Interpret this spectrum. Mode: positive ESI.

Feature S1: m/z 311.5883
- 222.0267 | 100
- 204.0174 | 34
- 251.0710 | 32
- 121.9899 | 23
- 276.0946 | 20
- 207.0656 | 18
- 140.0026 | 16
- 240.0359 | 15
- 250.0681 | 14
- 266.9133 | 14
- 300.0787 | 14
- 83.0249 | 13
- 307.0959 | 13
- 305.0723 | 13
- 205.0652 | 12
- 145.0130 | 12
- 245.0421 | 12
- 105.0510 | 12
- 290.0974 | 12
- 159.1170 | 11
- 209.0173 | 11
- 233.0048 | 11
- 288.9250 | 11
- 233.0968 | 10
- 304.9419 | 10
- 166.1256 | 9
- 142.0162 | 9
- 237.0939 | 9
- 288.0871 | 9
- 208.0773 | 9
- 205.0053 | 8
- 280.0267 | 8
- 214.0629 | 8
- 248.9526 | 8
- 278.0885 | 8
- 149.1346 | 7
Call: Low-mass fragments fit 83.0249 C3H3N2O+. tR 3.0 min.

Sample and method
Organism or sample type: Citrus sinensis
Instrument: maXis 4G
Preparation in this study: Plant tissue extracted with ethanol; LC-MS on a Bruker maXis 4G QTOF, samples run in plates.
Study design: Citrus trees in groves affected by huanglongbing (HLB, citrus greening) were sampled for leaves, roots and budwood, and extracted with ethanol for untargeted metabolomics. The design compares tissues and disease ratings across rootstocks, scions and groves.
This injection: health: Sick; genotype: rootstock: Sour Orange; hlb disease rating: 3; strain: Parson Brown; material: Budwood
Title: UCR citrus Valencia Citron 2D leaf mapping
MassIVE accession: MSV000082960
